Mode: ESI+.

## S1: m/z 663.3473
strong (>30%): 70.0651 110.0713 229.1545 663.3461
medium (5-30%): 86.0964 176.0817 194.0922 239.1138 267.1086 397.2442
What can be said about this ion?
By mass alone: 110.0713 C5H8N3+, 86.0964 C5H12N+, 70.0651 C4H8N+. Formula: undetermined. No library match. Retention 209 s.

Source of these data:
Species: Mus musculus
Instrument: Q Exactive
Run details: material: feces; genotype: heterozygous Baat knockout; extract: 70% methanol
Title: BAAT knockout mouse metabolome
MassIVE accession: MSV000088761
